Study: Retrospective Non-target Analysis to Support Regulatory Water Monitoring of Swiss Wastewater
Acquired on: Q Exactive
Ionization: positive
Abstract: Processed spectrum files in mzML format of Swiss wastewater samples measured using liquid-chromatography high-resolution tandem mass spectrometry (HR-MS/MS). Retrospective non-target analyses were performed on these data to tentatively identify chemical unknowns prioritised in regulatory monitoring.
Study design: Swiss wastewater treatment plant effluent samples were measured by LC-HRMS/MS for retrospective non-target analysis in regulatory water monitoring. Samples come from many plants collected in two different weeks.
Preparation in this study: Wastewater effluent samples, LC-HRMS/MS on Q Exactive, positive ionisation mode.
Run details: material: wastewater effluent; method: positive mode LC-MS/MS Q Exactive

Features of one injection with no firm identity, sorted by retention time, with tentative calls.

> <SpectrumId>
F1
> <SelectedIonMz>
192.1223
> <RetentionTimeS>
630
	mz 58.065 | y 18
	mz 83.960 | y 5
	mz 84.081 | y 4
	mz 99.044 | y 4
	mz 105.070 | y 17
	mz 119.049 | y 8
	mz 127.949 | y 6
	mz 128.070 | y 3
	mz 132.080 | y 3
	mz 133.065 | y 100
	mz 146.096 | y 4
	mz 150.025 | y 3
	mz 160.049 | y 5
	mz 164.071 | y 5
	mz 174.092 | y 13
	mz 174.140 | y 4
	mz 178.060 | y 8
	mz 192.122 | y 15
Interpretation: Low-mass fragments fit 58.065 C3H8N+. No formula scored well. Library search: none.

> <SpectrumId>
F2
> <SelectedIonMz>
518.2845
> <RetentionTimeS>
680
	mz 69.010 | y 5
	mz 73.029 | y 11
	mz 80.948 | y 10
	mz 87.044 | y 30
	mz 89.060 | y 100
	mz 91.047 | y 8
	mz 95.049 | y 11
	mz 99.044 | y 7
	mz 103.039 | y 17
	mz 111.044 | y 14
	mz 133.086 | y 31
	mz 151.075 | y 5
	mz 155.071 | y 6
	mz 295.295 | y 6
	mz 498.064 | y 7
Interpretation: Low-mass fragments fit 155.071 C8H11O3+, 133.086 C6H13O3+, 111.044 C6H7O2+, 103.039 C4H7O3+, 99.044 C5H7O2+, 95.049 C6H7O+, 89.060 C4H9O2+, 87.044 C4H7O2+, 73.029 C3H5O2+. Often a marker: 133.086 (polyethylene glycol unit), 89.060 (polyethylene glycol unit); isomers are possible. No formula scored well. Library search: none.

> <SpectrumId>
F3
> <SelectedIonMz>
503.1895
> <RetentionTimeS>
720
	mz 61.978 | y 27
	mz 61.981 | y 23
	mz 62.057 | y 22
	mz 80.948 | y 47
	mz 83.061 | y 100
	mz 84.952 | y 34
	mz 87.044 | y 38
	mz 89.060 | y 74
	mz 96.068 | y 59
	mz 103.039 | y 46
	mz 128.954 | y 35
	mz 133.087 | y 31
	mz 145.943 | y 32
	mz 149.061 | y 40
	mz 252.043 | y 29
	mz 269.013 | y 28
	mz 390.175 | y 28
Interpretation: Low-mass fragments fit 133.087 C6H13O3+, 103.039 C4H7O3+, 89.060 C4H9O2+, 87.044 C4H7O2+, 83.061 C4H7N2+. Often a marker: 133.087 (polyethylene glycol unit), 89.060 (polyethylene glycol unit); isomers are possible. No formula scored well. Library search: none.

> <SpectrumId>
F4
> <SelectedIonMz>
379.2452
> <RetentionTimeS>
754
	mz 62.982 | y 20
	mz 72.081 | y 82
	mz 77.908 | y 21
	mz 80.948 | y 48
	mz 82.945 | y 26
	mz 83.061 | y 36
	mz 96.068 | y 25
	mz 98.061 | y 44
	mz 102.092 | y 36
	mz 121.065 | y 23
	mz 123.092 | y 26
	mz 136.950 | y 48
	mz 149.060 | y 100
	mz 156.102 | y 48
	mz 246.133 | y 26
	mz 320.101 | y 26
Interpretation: Low-mass fragments fit 156.102 C8H14NO2+, 123.092 C7H11N2+, 121.065 C8H9O+, 102.092 C5H12NO+, 98.061 C5H8NO+, 83.061 C4H7N2+, 72.081 C4H10N+. Tentative formulas, best first: C17H35N2O7+ (61% of fragment height). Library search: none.

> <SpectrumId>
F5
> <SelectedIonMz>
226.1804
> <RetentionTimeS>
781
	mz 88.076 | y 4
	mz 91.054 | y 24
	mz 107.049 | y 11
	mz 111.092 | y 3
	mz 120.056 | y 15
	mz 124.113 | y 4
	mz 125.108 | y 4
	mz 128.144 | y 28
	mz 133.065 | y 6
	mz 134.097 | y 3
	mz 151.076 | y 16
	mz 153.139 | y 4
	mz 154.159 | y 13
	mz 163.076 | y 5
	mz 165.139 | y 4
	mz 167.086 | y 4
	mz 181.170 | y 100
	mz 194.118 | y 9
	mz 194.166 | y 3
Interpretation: The ion is C13H24NO2+. A better scan would help confirm this.

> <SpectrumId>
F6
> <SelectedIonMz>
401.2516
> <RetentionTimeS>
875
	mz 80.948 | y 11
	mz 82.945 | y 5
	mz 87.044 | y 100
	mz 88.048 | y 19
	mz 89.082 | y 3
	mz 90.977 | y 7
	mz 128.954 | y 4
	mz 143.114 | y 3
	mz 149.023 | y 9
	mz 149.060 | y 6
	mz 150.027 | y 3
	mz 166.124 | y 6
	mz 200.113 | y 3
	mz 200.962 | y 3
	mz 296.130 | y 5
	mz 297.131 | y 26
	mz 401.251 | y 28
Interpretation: Low-mass fragments fit 149.023 C8H5O3+, 87.044 C4H7O2+. No formula scored well. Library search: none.

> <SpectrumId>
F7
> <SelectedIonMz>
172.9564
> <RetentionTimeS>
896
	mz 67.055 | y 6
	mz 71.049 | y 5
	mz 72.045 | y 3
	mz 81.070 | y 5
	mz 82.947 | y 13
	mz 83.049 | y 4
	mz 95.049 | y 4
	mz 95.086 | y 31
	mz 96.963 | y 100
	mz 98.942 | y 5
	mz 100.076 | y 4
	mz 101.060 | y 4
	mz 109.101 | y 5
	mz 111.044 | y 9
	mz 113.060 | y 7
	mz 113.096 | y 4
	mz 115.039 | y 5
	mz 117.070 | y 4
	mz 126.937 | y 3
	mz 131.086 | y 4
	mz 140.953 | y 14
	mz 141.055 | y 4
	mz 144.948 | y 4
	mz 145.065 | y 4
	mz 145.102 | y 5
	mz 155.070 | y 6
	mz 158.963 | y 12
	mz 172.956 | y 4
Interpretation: No formula scored well. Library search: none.

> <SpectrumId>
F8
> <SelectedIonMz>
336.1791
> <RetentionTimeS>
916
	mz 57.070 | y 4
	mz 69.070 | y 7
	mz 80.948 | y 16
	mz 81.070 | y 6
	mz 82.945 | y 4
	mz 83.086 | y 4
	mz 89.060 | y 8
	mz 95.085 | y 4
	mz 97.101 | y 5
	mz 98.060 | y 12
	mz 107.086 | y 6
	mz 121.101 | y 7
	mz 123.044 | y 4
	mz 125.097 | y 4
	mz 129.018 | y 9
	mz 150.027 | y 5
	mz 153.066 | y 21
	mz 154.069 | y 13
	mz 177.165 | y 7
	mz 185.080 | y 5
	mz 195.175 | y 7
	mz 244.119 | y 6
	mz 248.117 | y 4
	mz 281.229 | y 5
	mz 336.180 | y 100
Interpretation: Low-mass fragments fit 123.044 C7H7O2+, 121.101 C9H13+, 107.086 C8H11+, 98.060 C5H8NO+, 97.101 C7H13+, 95.085 C7H11+, 89.060 C4H9O2+, 83.086 C6H11+, 81.070 C6H9+, 69.070 C5H9+, 57.070 C4H9+. Often a marker: 89.060 (polyethylene glycol unit); isomers are possible. No formula scored well. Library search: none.

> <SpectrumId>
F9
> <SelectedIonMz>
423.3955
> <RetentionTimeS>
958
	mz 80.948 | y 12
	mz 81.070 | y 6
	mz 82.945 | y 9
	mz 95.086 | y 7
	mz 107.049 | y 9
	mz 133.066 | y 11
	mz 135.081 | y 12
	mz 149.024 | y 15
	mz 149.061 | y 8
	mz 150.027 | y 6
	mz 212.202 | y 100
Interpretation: The ion at 212.202 would be the monomer if this is a proton-bound dimer. Tentative formulas, best first: C26H51N2O2+ (62% of fragment height). If C26H51N2O2+: peaks explained: 212.202 C13H26NO+, 149.061 C9H9O2+, 135.081 C9H11O+, 133.066 C9H9O+, 107.049 C7H7O+, 95.086 C7H11+, 81.070 C6H9+. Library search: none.

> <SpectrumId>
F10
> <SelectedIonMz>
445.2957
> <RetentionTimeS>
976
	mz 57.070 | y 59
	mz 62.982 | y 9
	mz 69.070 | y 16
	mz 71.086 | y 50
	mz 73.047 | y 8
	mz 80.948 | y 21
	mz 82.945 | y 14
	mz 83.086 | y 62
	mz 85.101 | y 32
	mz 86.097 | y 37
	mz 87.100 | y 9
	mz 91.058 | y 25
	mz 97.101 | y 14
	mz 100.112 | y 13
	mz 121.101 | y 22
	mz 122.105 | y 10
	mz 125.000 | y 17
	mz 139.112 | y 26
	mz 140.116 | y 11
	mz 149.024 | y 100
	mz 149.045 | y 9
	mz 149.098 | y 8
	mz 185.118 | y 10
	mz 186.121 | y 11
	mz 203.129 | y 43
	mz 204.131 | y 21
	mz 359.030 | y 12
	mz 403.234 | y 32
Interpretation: Low-mass fragments fit 149.045 C5H9O5+, 139.112 C9H15O+, 121.101 C9H13+, 100.112 C6H14N+, 97.101 C7H13+, 86.097 C5H12N+, 85.101 C6H13+, 83.086 C6H11+, 71.086 C5H11+, 69.070 C5H9+, 57.070 C4H9+. Often a marker: 86.097 (leucine or isoleucine immonium); isomers are possible. No formula scored well. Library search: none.
